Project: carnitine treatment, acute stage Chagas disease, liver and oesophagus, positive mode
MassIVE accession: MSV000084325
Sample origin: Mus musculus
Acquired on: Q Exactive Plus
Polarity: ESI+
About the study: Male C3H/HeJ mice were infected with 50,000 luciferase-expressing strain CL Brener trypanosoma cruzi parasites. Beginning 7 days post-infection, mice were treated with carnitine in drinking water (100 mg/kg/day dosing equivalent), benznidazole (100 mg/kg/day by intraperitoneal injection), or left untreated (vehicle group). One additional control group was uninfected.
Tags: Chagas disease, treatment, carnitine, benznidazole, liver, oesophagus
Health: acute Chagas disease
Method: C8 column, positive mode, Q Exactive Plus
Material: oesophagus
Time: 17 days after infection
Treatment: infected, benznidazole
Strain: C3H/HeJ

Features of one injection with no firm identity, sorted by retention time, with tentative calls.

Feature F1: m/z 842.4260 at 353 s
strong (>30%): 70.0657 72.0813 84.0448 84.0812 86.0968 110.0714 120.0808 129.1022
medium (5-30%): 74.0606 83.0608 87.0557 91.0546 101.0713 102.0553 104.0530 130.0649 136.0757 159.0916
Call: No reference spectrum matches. Formula: undetermined. Small ions: 159.0916 C10H11N2+, 130.0649 C9H8N+, 120.0808 C8H10N+, 110.0714 C5H8N3+, 102.0553 C4H8NO2+, 101.0713 C4H9N2O+, 91.0546 C7H7+, 87.0557 C3H7N2O+, 86.0968 C5H12N+, 84.0812 C5H10N+, 84.0448 C4H6NO+, 83.0608 C4H7N2+, 74.0606 C3H8NO+, 72.0813 C4H10N+, 70.0657 C4H8N+. Possible markers: 120.0808 (phenylalanine immonium), 110.0714 (histidine immonium), 84.0812 (lysine or pipecolate immonium).

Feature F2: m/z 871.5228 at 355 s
strong (>30%): 70.0657 72.0813 84.0448 84.0812 86.0968 110.0714 129.1022
medium (5-30%): 74.0606 83.0608 87.0557 91.0546 93.0451 101.0712 102.0553 120.0808 130.0650 136.0756 159.0914
Call: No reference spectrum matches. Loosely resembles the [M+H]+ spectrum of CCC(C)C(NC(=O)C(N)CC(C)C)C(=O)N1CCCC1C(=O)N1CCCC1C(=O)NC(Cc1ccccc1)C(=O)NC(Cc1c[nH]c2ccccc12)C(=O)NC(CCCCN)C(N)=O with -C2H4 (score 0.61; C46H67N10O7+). Formula: undetermined. Small ions: 159.0914 C10H11N2+, 130.0650 C9H8N+, 120.0808 C8H10N+, 110.0714 C5H8N3+, 102.0553 C4H8NO2+, 101.0712 C4H9N2O+, 93.0451 C5H5N2+, 91.0546 C7H7+, 87.0557 C3H7N2O+, 86.0968 C5H12N+, 84.0812 C5H10N+, 84.0448 C4H6NO+, 83.0608 C4H7N2+, 74.0606 C3H8NO+, 72.0813 C4H10N+, 70.0657 C4H8N+. Possible markers: 120.0808 (phenylalanine immonium), 110.0714 (histidine immonium), 84.0812 (lysine or pipecolate immonium).

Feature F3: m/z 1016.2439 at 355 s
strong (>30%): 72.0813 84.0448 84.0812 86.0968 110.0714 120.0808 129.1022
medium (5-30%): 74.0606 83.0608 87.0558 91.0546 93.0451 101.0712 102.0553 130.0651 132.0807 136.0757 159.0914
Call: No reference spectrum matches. Formula: undetermined. Small ions: 159.0914 C10H11N2+, 132.0807 C9H10N+, 130.0651 C9H8N+, 120.0808 C8H10N+, 110.0714 C5H8N3+, 102.0553 C4H8NO2+, 101.0712 C4H9N2O+, 93.0451 C5H5N2+, 91.0546 C7H7+, 87.0558 C3H7N2O+, 86.0968 C5H12N+, 84.0812 C5H10N+, 84.0448 C4H6NO+, 83.0608 C4H7N2+, 74.0606 C3H8NO+, 72.0813 C4H10N+. Possible markers: 120.0808 (phenylalanine immonium), 110.0714 (histidine immonium), 86.0968 (leucine or isoleucine immonium).

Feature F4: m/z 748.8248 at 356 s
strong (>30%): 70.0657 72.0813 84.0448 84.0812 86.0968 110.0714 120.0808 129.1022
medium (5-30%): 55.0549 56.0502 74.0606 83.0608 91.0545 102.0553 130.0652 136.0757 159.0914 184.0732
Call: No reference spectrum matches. Candidate ion formulas, none certain: C51H106NO+ (69% of fragment height). Small ions: 130.0652 C9H8N+, 120.0808 C8H10N+, 91.0545 C7H7+, 86.0968 C5H12N+, 84.0812 C5H10N+, 84.0448 C4H6NO+, 74.0606 C3H8NO+, 72.0813 C4H10N+, 70.0657 C4H8N+, 56.0502 C3H6N+, 55.0549 C4H7+. Possible markers: 120.0808 (phenylalanine immonium), 84.0812 (lysine or pipecolate immonium), 84.0448 (glutamate or glutamine fragment).

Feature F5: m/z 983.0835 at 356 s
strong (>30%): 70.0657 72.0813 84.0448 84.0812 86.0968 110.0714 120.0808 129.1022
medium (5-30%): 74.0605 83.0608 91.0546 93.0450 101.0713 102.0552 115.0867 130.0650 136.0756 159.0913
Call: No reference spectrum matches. Formula: undetermined. Small ions: 159.0913 C10H11N2+, 130.0650 C9H8N+, 120.0808 C8H10N+, 115.0867 C5H11N2O+, 110.0714 C5H8N3+, 102.0552 C4H8NO2+, 101.0713 C4H9N2O+, 93.0450 C5H5N2+, 91.0546 C7H7+, 86.0968 C5H12N+, 84.0812 C5H10N+, 84.0448 C4H6NO+, 83.0608 C4H7N2+, 74.0605 C3H8NO+, 72.0813 C4H10N+, 70.0657 C4H8N+. Possible markers: 120.0808 (phenylalanine immonium), 110.0714 (histidine immonium), 86.0968 (leucine or isoleucine immonium).

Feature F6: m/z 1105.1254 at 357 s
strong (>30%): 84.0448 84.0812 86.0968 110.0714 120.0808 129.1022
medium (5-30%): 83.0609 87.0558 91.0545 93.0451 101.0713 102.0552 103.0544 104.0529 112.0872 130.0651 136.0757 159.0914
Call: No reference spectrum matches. Formula: undetermined. Small ions: 159.0914 C10H11N2+, 130.0651 C9H8N+, 120.0808 C8H10N+, 112.0872 C5H10N3+, 110.0714 C5H8N3+, 103.0544 C8H7+, 102.0552 C4H8NO2+, 101.0713 C4H9N2O+, 93.0451 C5H5N2+, 91.0545 C7H7+, 87.0558 C3H7N2O+, 86.0968 C5H12N+, 84.0812 C5H10N+, 84.0448 C4H6NO+, 83.0609 C4H7N2+. Possible markers: 120.0808 (phenylalanine immonium), 110.0714 (histidine immonium), 86.0968 (leucine or isoleucine immonium).

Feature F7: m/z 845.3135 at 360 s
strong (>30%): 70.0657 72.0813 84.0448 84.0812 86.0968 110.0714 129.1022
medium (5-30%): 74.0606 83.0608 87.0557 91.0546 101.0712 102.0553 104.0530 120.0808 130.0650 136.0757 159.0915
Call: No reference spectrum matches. Formula: undetermined. Small ions: 159.0915 C10H11N2+, 130.0650 C9H8N+, 120.0808 C8H10N+, 110.0714 C5H8N3+, 102.0553 C4H8NO2+, 101.0712 C4H9N2O+, 91.0546 C7H7+, 87.0557 C3H7N2O+, 86.0968 C5H12N+, 84.0812 C5H10N+, 84.0448 C4H6NO+, 83.0608 C4H7N2+, 74.0606 C3H8NO+, 72.0813 C4H10N+, 70.0657 C4H8N+. Possible markers: 120.0808 (phenylalanine immonium), 110.0714 (histidine immonium), 86.0968 (leucine or isoleucine immonium).

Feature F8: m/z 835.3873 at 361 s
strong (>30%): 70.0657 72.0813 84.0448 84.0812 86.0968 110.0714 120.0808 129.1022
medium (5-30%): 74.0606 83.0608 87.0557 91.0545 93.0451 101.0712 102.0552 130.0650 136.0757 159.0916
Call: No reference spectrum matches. Formula: undetermined. Small ions: 159.0916 C10H11N2+, 130.0650 C9H8N+, 120.0808 C8H10N+, 110.0714 C5H8N3+, 102.0552 C4H8NO2+, 101.0712 C4H9N2O+, 93.0451 C5H5N2+, 91.0545 C7H7+, 87.0557 C3H7N2O+, 86.0968 C5H12N+, 84.0812 C5H10N+, 84.0448 C4H6NO+, 83.0608 C4H7N2+, 74.0606 C3H8NO+, 72.0813 C4H10N+, 70.0657 C4H8N+. Possible markers: 120.0808 (phenylalanine immonium), 110.0714 (histidine immonium), 86.0968 (leucine or isoleucine immonium).

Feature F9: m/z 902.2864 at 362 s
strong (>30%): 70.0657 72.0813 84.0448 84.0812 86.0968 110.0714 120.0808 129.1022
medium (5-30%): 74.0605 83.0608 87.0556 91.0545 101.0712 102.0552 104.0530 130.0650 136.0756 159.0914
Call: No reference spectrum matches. Formula: undetermined. Small ions: 159.0914 C10H11N2+, 130.0650 C9H8N+, 120.0808 C8H10N+, 110.0714 C5H8N3+, 102.0552 C4H8NO2+, 101.0712 C4H9N2O+, 91.0545 C7H7+, 87.0556 C3H7N2O+, 86.0968 C5H12N+, 84.0812 C5H10N+, 84.0448 C4H6NO+, 83.0608 C4H7N2+, 74.0605 C3H8NO+, 72.0813 C4H10N+, 70.0657 C4H8N+. Possible markers: 120.0808 (phenylalanine immonium), 110.0714 (histidine immonium), 86.0968 (leucine or isoleucine immonium).

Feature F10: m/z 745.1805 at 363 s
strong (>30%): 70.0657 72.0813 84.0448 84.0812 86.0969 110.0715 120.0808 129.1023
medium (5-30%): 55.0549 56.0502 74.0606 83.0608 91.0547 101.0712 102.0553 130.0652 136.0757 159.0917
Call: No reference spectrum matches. Formula: undetermined. Small ions: 159.0917 C10H11N2+, 130.0652 C9H8N+, 120.0808 C8H10N+, 110.0715 C5H8N3+, 102.0553 C4H8NO2+, 101.0712 C4H9N2O+, 91.0547 C7H7+, 86.0969 C5H12N+, 84.0812 C5H10N+, 84.0448 C4H6NO+, 83.0608 C4H7N2+, 74.0606 C3H8NO+, 72.0813 C4H10N+, 70.0657 C4H8N+, 56.0502 C3H6N+, 55.0549 C4H7+. Possible markers: 120.0808 (phenylalanine immonium), 110.0715 (histidine immonium), 84.0812 (lysine or pipecolate immonium).

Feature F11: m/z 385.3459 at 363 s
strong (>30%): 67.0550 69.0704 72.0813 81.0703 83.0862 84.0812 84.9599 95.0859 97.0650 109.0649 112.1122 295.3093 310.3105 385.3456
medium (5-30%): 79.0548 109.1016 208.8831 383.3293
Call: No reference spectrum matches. Formula: undetermined. Small ions: 112.1122 C7H14N+, 109.1016 C8H13+, 109.0649 C7H9O+, 97.0650 C6H9O+, 95.0859 C7H11+, 84.0812 C5H10N+, 83.0862 C6H11+, 81.0703 C6H9+, 79.0548 C6H7+, 72.0813 C4H10N+, 69.0704 C5H9+, 67.0550 C5H7+. Possible markers: 84.0812 (lysine or pipecolate immonium).

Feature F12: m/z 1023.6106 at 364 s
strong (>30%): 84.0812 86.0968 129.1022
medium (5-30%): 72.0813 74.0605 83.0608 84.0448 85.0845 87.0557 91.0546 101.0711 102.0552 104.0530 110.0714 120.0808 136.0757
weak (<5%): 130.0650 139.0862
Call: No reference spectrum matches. Formula: undetermined. Small ions: 120.0808 C8H10N+, 110.0714 C5H8N3+, 102.0552 C4H8NO2+, 101.0711 C4H9N2O+, 91.0546 C7H7+, 87.0557 C3H7N2O+, 86.0968 C5H12N+, 84.0812 C5H10N+, 84.0448 C4H6NO+, 83.0608 C4H7N2+, 74.0605 C3H8NO+, 72.0813 C4H10N+. Possible markers: 120.0808 (phenylalanine immonium), 110.0714 (histidine immonium), 86.0968 (leucine or isoleucine immonium).

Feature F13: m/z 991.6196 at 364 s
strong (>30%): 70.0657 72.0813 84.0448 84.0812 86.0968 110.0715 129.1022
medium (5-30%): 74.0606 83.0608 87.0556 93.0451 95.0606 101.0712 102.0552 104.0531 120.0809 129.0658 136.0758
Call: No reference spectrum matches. Formula: undetermined. Small ions: 129.0658 C5H9N2O2+, 120.0809 C8H10N+, 110.0715 C5H8N3+, 102.0552 C4H8NO2+, 101.0712 C4H9N2O+, 95.0606 C5H7N2+, 93.0451 C5H5N2+, 87.0556 C3H7N2O+, 86.0968 C5H12N+, 84.0812 C5H10N+, 84.0448 C4H6NO+, 83.0608 C4H7N2+, 74.0606 C3H8NO+, 72.0813 C4H10N+, 70.0657 C4H8N+. Possible markers: 120.0809 (phenylalanine immonium), 110.0715 (histidine immonium), 86.0968 (leucine or isoleucine immonium).

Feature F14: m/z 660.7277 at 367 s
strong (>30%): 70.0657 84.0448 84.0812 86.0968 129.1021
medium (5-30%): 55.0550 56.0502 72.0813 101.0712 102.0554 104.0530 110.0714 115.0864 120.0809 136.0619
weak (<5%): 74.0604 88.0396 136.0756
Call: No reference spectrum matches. Formula: undetermined. Small ions: 120.0809 C8H10N+, 115.0864 C5H11N2O+, 110.0714 C5H8N3+, 102.0554 C4H8NO2+, 101.0712 C4H9N2O+, 86.0968 C5H12N+, 84.0812 C5H10N+, 84.0448 C4H6NO+, 72.0813 C4H10N+, 70.0657 C4H8N+, 56.0502 C3H6N+, 55.0550 C4H7+. Possible markers: 120.0809 (phenylalanine immonium), 110.0714 (histidine immonium), 86.0968 (leucine or isoleucine immonium).

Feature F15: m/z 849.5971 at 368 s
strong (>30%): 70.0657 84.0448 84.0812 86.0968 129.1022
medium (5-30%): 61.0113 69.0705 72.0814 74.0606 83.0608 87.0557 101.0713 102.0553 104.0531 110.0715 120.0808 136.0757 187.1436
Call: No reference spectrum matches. Formula: undetermined. Small ions: 120.0808 C8H10N+, 110.0715 C5H8N3+, 102.0553 C4H8NO2+, 101.0713 C4H9N2O+, 87.0557 C3H7N2O+, 86.0968 C5H12N+, 84.0812 C5H10N+, 84.0448 C4H6NO+, 83.0608 C4H7N2+, 74.0606 C3H8NO+, 72.0814 C4H10N+, 70.0657 C4H8N+, 69.0705 C5H9+. Possible markers: 120.0808 (phenylalanine immonium), 110.0715 (histidine immonium), 86.0968 (leucine or isoleucine immonium).

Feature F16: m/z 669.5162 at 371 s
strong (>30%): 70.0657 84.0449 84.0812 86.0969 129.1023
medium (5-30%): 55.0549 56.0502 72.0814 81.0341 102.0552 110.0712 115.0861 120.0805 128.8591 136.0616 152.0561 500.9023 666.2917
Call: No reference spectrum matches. Formula: undetermined. Small ions: 120.0805 C8H10N+, 115.0861 C5H11N2O+, 110.0712 C5H8N3+, 102.0552 C4H8NO2+, 86.0969 C5H12N+, 84.0812 C5H10N+, 84.0449 C4H6NO+, 81.0341 C5H5O+, 72.0814 C4H10N+, 70.0657 C4H8N+, 56.0502 C3H6N+, 55.0549 C4H7+. Possible markers: 86.0969 (leucine or isoleucine immonium), 84.0812 (lysine or pipecolate immonium), 84.0449 (glutamate or glutamine fragment).

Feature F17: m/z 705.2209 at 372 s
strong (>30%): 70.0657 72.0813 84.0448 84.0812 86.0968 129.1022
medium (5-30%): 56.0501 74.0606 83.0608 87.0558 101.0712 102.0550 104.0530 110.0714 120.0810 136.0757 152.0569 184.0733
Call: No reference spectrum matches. Formula: undetermined. Small ions: 120.0810 C8H10N+, 110.0714 C5H8N3+, 102.0550 C4H8NO2+, 101.0712 C4H9N2O+, 87.0558 C3H7N2O+, 86.0968 C5H12N+, 84.0812 C5H10N+, 84.0448 C4H6NO+, 83.0608 C4H7N2+, 74.0606 C3H8NO+, 72.0813 C4H10N+, 70.0657 C4H8N+, 56.0501 C3H6N+. Possible markers: 110.0714 (histidine immonium), 84.0812 (lysine or pipecolate immonium), 84.0448 (glutamate or glutamine fragment).

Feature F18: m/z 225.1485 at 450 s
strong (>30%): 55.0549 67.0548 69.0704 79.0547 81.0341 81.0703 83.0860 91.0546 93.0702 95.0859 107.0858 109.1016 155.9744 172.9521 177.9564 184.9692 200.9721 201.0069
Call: Ion formula probably C13H21O3+. This scan alone may not settle the call. Estimated probability 0.83.
Fragment ions: m/z 55.0549 C4H7+ | m/z 67.0548 C5H7+ | m/z 69.0704 C5H9+ | m/z 79.0547 C6H7+ | m/z 81.0341 C5H5O+ | m/z 81.0703 C6H9+ | m/z 83.0860 C6H11+ | m/z 91.0546 C7H7+ | m/z 93.0702 C7H9+ | m/z 95.0859 C7H11+ | m/z 107.0858 C8H11+ | m/z 109.1016 C8H13+
